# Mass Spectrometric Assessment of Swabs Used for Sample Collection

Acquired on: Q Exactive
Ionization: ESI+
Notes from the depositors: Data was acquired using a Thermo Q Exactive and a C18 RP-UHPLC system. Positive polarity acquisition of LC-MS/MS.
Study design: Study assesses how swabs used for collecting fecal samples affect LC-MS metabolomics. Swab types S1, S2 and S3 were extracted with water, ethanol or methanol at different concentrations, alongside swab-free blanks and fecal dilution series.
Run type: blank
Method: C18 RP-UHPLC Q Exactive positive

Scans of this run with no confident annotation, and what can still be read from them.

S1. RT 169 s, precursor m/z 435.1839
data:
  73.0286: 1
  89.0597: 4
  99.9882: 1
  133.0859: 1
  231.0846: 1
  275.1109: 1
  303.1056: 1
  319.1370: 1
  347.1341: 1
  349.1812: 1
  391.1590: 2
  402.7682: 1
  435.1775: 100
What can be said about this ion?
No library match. No formula scored well. By mass alone: 89.0597 C4H9O2+, 73.0286 C3H5O2+.

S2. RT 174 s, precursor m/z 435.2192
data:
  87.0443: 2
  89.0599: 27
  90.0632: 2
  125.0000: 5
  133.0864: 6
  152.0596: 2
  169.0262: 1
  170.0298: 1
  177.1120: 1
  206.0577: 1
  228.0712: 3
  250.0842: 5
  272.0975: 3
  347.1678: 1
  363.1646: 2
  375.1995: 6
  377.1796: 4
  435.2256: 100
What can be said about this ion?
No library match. No formula scored well. Losses from the precursor: C2H4O2 to 375.1995. By mass alone: 89.0599 C4H9O2+, 87.0443 C4H7O2+.

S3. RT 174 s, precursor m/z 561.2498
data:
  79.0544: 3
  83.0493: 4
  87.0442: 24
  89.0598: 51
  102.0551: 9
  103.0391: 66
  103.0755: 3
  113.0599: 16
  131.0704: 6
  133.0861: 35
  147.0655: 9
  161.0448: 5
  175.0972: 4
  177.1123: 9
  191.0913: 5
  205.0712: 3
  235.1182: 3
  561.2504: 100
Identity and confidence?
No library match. Formula candidates: C21H41N2O15+ (score 0.62, explains 100%). If C21H41N2O15+: fragments: 235.1182 C10H19O6+, 205.0712 C8H13O6+, 191.0913 C8H15O5+, 175.0972 C8H15O4+, 161.0448 C6H9O5+, 147.0655 C6H11O4+, 131.0704 C6H11O3+, 113.0599 C6H9O2+, 103.0755 C5H11O2+, 103.0391 C4H7O3+, 102.0551 C4H8NO2+, 89.0598 C4H9O2+, 87.0442 C4H7O2+, 83.0493 C5H7O+, 79.0544 C6H7+.

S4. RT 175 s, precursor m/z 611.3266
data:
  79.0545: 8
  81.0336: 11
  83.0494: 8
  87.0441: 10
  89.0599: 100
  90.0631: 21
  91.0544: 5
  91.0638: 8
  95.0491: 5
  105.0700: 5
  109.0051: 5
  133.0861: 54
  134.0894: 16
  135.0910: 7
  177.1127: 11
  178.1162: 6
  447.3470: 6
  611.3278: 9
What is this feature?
Ion C26H52NaO14+, likely [M+Na]+ of C26H52O14; structure open. This ion alone may not settle the call. Estimated probability 0.88.
Assigned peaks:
- 79.0545 C6H7+
- 81.0336 C5H5O+
- 83.0494 C5H7O+
- 87.0441 C4H7O2+
- 89.0599 C4H9O2+
- 91.0544 C7H7+
- 95.0491 C6H7O+
- 105.0700 C8H9+
- 611.3278 C26H52NaO14+ precursor

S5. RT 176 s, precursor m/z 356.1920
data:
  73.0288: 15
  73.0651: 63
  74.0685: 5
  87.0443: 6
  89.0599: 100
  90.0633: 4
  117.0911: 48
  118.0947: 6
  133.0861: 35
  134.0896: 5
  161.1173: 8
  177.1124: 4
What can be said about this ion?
Ion formula probably C14H30NO9+. Estimated probability 0.71.
Assigned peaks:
- 73.0288 C3H5O2+
- 73.0651 C4H9O+
- 87.0443 C4H7O2+
- 89.0599 C4H9O2+
- 117.0911 C6H13O2+
- 161.1173 C8H17O3+ (loss of C6H13NO6)
Possible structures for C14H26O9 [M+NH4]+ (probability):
- O=C(O)CCOCCOCCOCCOCCOCCC(=O)O: 0.37
- O=COCCOCCOCCOCCOCCOCCOC=O (in silico): 0.05
- other: 0.58

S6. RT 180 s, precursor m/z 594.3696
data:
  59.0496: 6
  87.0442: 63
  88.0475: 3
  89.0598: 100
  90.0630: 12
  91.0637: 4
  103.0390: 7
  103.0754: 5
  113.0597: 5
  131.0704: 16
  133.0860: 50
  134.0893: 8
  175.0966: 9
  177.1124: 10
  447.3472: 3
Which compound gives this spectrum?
Ion C25H56NO14+, likely [M+NH4]+ of C25H52O14; structure open. Estimated probability 0.81.
Assigned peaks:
- 59.0496 C3H7O+
- 87.0442 C4H7O2+
- 89.0598 C4H9O2+
- 103.0390 C4H7O3+
- 103.0754 C5H11O2+
- 113.0597 C6H9O2+
- 131.0704 C6H11O3+
- 175.0966 C8H15O4+

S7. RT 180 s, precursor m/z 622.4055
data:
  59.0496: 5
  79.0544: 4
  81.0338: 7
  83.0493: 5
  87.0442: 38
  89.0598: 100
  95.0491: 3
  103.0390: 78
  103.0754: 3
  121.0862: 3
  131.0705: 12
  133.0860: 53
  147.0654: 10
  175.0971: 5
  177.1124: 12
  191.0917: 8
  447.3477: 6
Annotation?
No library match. Formula candidates: C33H56N3O8+ (score 0.25, explains 98%); C31H61NO9P+ (score 0.10, explains 98%). By mass alone: 131.0705 C6H11O3+, 103.0390 C4H7O3+, 89.0598 C4H9O2+, 87.0442 C4H7O2+, 81.0338 C5H5O+.

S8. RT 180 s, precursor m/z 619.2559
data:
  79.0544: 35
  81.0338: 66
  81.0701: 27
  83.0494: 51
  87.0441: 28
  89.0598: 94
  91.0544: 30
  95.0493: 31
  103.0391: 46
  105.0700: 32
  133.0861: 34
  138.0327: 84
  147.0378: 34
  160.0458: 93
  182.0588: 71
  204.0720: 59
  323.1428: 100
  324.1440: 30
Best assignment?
Ion C26H44NaO15+, likely [M+Na]+ of C26H44O15; structure open. A better scan would help confirm this. Estimated probability 0.80.
Assigned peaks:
- 79.0544 C6H7+
- 81.0338 C5H5O+
- 81.0701 C6H9+
- 83.0494 C5H7O+
- 87.0441 C4H7O2+
- 89.0598 C4H9O2+
- 91.0544 C7H7+
- 95.0493 C6H7O+
- 103.0391 C4H7O3+
- 105.0700 C8H9+
- 323.1428 C24H19O+

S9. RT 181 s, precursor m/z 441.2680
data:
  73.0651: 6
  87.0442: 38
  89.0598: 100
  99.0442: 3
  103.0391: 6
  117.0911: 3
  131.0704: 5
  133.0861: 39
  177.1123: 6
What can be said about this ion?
The ion is C20H41O10+. Likely class: Organooxygen compounds. Estimated probability 1.00.
Assigned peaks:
- 73.0651 C4H9O+
- 87.0442 C4H7O2+
- 89.0598 C4H9O2+
- 103.0391 C4H7O3+
- 131.0704 C6H11O3+
Possible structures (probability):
- decaethylene glycol, OCCOCCOCCOCCOCCOCCOCCOCCOCCOCCO as [M+H-H2O]+: 0.20
- CCOCCOCCOCCOCCOCCOCCOCCOCCC(=O)OC as [M+H]+: 0.10
- C=COCCOCCOCCOCCOCCOCCOCCOCCOCCO as [M+H]+ (in silico): 0.07
- 1,4,7,10,13,16,19,22,25,28-decaoxacyclotriacontane, C1COCCOCCOCCOCCOCCOCCOCCOCCOCCO1 as [M+H]+: 0.05
- other: 0.58

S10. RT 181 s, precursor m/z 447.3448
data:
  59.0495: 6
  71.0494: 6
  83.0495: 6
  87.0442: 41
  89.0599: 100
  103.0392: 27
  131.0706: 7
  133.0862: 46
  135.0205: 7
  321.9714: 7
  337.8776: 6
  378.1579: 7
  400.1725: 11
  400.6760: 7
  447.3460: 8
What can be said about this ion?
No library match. No formula scored well. By mass alone: 131.0706 C6H11O3+, 103.0392 C4H7O3+, 89.0599 C4H9O2+, 87.0442 C4H7O2+, 83.0495 C5H7O+, 71.0494 C4H7O+, 59.0495 C3H7O+.

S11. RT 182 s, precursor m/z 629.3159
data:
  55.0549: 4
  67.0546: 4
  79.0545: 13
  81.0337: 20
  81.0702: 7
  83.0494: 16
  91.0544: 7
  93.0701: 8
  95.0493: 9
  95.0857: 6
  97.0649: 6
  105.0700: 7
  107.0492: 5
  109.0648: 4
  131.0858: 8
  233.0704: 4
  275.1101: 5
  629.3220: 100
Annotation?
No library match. No formula scored well. By mass alone: 131.0858 C10H11+, 109.0648 C7H9O+, 107.0492 C7H7O+, 105.0700 C8H9+, 97.0649 C6H9O+, 95.0857 C7H11+, 95.0493 C6H7O+, 93.0701 C7H9+, 91.0544 C7H7+, 83.0494 C5H7O+, 81.0702 C6H9+, 81.0337 C5H5O+, 79.0545 C6H7+, 67.0546 C5H7+, 55.0549 C4H7+.

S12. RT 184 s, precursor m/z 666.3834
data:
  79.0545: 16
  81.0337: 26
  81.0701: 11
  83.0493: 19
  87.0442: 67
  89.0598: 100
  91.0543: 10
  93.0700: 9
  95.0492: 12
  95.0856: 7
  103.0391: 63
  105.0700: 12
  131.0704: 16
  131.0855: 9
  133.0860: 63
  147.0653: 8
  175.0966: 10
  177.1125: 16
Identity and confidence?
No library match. Formula candidates: C35H56NO11+ (score 0.44, explains 100%). By mass alone: 131.0855 C10H11+, 131.0704 C6H11O3+, 105.0700 C8H9+, 103.0391 C4H7O3+, 95.0856 C7H11+, 95.0492 C6H7O+, 93.0700 C7H9+, 91.0543 C7H7+, 89.0598 C4H9O2+, 87.0442 C4H7O2+, 83.0493 C5H7O+, 81.0701 C6H9+, 81.0337 C5H5O+, 79.0545 C6H7+.

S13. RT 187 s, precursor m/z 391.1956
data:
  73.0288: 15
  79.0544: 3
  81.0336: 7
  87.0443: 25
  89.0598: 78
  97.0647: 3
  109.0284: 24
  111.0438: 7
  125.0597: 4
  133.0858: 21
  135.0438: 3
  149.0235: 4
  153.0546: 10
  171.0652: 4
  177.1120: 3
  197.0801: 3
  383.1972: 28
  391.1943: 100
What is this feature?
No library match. No formula scored well. By mass alone: 89.0598 C4H9O2+, 87.0443 C4H7O2+, 81.0336 C5H5O+, 73.0288 C3H5O2+.

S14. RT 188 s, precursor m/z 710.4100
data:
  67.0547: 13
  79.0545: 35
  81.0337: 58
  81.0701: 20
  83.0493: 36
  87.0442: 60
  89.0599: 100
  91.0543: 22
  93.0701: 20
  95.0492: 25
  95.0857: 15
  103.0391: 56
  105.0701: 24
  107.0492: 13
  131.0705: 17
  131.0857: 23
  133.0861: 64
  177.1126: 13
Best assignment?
Ion formula probably C37H60NO12+. Estimated probability 0.69.
Assigned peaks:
- 67.0547 C5H7+
- 79.0545 C6H7+
- 81.0337 C5H5O+
- 81.0701 C6H9+
- 83.0493 C5H7O+
- 87.0442 C4H7O2+
- 89.0599 C4H9O2+
- 91.0543 C7H7+
- 93.0701 C7H9+
- 95.0492 C6H7O+
- 95.0857 C7H11+
- 103.0391 C4H7O3+
- 105.0701 C8H9+
- 107.0492 C7H7O+
- 131.0705 C6H11O3+
- 131.0857 C10H11+

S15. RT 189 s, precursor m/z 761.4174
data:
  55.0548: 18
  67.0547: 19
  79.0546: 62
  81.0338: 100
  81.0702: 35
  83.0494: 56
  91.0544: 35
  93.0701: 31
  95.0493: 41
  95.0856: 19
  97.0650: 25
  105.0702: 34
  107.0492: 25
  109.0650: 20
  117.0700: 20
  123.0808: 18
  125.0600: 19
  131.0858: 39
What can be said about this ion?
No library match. No formula scored well. By mass alone: 131.0858 C10H11+, 125.0600 C7H9O2+, 123.0808 C8H11O+, 117.0700 C9H9+, 109.0650 C7H9O+, 107.0492 C7H7O+, 105.0702 C8H9+, 97.0650 C6H9O+, 95.0856 C7H11+, 95.0493 C6H7O+, 93.0701 C7H9+, 91.0544 C7H7+, 83.0494 C5H7O+, 81.0702 C6H9+, 81.0338 C5H5O+, 79.0546 C6H7+, 67.0547 C5H7+, 55.0548 C4H7+.

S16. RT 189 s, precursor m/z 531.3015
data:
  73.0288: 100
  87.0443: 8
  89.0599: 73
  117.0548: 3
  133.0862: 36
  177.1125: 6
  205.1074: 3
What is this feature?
Ion formula probably C23H47O13+. Estimated probability 0.70.
Assigned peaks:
- 73.0288 C3H5O2+
- 87.0443 C4H7O2+
- 89.0599 C4H9O2+
Possible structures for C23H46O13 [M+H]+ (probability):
- O=C(O)CCOCCOCCOCCOCCOCCOCCOCCOCCOCCOCCO: 0.11
- O=COCCOCCOCCOCCOCCOCCOCCOCCOCCOCCOCCO (in silico): 0.07
- COC(=O)COCCOCCOCCOCCOCCOCCOCCOCCOCCOCCO: 0.06
- other: 0.76

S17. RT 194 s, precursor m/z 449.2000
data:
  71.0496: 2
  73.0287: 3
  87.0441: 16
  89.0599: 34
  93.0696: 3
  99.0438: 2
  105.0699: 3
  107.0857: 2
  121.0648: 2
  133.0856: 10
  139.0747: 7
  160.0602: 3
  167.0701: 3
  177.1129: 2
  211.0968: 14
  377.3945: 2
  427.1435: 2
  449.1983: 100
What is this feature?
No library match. No formula scored well. By mass alone: 107.0857 C8H11+, 105.0699 C8H9+, 93.0696 C7H9+, 89.0599 C4H9O2+, 87.0441 C4H7O2+, 73.0287 C3H5O2+, 71.0496 C4H7O+.

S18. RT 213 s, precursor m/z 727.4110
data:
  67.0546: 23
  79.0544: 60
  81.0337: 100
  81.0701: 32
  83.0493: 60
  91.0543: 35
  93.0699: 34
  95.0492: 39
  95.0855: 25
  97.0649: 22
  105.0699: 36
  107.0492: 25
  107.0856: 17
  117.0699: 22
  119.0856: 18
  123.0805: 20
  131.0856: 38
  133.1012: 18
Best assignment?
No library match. Formula candidates: C34H63O16+ (score 0.78, explains 100%). Top candidate: [M+H]+ of C34H62O16. If C34H63O16+: fragment formulas: 131.0856 C10H11+, 123.0805 C8H11O+, 119.0856 C9H11+, 117.0699 C9H9+, 107.0856 C8H11+, 107.0492 C7H7O+, 105.0699 C8H9+, 97.0649 C6H9O+, 95.0855 C7H11+, 95.0492 C6H7O+, 93.0699 C7H9+, 91.0543 C7H7+, 83.0493 C5H7O+, 81.0701 C6H9+, 81.0337 C5H5O+, 79.0544 C6H7+, 67.0546 C5H7+.

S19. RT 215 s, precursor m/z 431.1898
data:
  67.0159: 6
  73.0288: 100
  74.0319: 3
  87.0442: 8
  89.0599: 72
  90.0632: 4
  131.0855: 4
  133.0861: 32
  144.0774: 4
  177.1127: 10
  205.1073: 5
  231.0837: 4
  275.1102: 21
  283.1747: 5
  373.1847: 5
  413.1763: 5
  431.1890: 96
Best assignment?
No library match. Formula candidates: C18H32NaO10+ (score 0.15, explains 82%); C19H28N4NaO6+ (score 0.12, explains 88%). By mass alone: 89.0599 C4H9O2+, 87.0442 C4H7O2+, 73.0288 C3H5O2+.

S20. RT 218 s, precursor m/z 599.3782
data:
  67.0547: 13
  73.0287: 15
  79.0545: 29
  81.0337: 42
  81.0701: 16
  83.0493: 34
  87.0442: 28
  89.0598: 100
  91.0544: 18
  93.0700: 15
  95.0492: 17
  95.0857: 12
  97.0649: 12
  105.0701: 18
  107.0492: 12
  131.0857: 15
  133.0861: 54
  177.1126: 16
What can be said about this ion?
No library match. Formula candidates: C32H55O10+ (score 0.70, explains 100%). If C32H55O10+: fragment formulas: 131.0857 C10H11+, 107.0492 C7H7O+, 105.0701 C8H9+, 97.0649 C6H9O+, 95.0857 C7H11+, 95.0492 C6H7O+, 93.0700 C7H9+, 91.0544 C7H7+, 89.0598 C4H9O2+, 87.0442 C4H7O2+, 83.0493 C5H7O+, 81.0701 C6H9+, 81.0337 C5H5O+, 79.0545 C6H7+, 73.0287 C3H5O2+, 67.0547 C5H7+.

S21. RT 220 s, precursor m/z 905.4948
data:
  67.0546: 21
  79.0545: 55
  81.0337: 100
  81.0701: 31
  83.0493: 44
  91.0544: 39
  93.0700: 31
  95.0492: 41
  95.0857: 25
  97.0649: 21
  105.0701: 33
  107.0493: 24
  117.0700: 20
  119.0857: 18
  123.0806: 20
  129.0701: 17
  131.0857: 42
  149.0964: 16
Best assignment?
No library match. No formula scored well. By mass alone: 149.0964 C10H13O+, 131.0857 C10H11+, 129.0701 C10H9+, 123.0806 C8H11O+, 119.0857 C9H11+, 117.0700 C9H9+, 107.0493 C7H7O+, 105.0701 C8H9+, 97.0649 C6H9O+, 95.0857 C7H11+, 95.0492 C6H7O+, 93.0700 C7H9+, 91.0544 C7H7+, 83.0493 C5H7O+, 81.0701 C6H9+, 81.0337 C5H5O+, 79.0545 C6H7+, 67.0546 C5H7+.

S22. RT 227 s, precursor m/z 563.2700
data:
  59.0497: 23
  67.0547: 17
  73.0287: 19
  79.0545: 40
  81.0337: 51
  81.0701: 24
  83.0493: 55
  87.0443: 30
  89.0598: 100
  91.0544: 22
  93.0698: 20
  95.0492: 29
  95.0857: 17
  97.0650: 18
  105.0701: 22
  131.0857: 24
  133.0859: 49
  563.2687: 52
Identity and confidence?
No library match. Formula candidates: C26H43O13+ (score 0.84, explains 100%). Top candidate: [M+H]+ of C26H42O13. If C26H43O13+: main product ions: 131.0857 C10H11+, 105.0701 C8H9+, 97.0650 C6H9O+, 95.0857 C7H11+, 95.0492 C6H7O+, 93.0698 C7H9+, 91.0544 C7H7+, 89.0598 C4H9O2+, 87.0443 C4H7O2+, 83.0493 C5H7O+, 81.0701 C6H9+, 81.0337 C5H5O+, 79.0545 C6H7+, 73.0287 C3H5O2+, 67.0547 C5H7+, 59.0497 C3H7O+.

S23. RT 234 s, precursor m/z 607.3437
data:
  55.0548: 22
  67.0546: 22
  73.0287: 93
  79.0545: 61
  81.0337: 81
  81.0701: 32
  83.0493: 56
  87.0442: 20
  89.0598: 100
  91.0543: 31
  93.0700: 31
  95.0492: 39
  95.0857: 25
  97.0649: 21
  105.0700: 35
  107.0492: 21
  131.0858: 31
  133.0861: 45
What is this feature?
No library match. Formula candidates: C28H51N2O12+ (score 0.27, explains 100%). By mass alone: 131.0858 C10H11+, 107.0492 C7H7O+, 105.0700 C8H9+, 97.0649 C6H9O+, 95.0857 C7H11+, 95.0492 C6H7O+, 93.0700 C7H9+, 91.0543 C7H7+, 89.0598 C4H9O2+, 87.0442 C4H7O2+, 83.0493 C5H7O+, 81.0701 C6H9+, 81.0337 C5H5O+, 79.0545 C6H7+, 73.0287 C3H5O2+, 67.0546 C5H7+, 55.0548 C4H7+.

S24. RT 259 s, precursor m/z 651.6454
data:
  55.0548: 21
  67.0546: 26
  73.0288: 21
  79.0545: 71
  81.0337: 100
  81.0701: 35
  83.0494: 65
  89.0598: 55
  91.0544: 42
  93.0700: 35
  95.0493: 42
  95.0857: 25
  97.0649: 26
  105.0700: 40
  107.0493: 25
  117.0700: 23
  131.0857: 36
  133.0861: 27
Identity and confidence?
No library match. No formula scored well. By mass alone: 131.0857 C10H11+, 117.0700 C9H9+, 107.0493 C7H7O+, 105.0700 C8H9+, 97.0649 C6H9O+, 95.0857 C7H11+, 95.0493 C6H7O+, 93.0700 C7H9+, 91.0544 C7H7+, 89.0598 C4H9O2+, 83.0494 C5H7O+, 81.0701 C6H9+, 81.0337 C5H5O+, 79.0545 C6H7+, 73.0288 C3H5O2+, 67.0546 C5H7+, 55.0548 C4H7+.

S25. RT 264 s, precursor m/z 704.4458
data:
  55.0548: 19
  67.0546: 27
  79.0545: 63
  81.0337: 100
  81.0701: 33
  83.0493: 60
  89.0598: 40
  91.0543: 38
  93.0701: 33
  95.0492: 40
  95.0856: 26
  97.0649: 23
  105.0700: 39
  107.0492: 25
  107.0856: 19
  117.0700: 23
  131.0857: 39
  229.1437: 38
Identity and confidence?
Ion formula probably C32H66NO15+. This ion alone may not settle the call. Estimated probability 0.77.
Assigned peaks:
- 55.0548 C4H7+
- 67.0546 C5H7+
- 79.0545 C6H7+
- 81.0337 C5H5O+
- 81.0701 C6H9+
- 83.0493 C5H7O+
- 89.0598 C4H9O2+
- 91.0543 C7H7+
- 93.0701 C7H9+
- 95.0492 C6H7O+
- 95.0856 C7H11+
- 97.0649 C6H9O+
- 105.0700 C8H9+
- 107.0492 C7H7O+
- 107.0856 C8H11+
- 117.0700 C9H9+
- 131.0857 C10H11+
- 229.1437 C12H21O4+
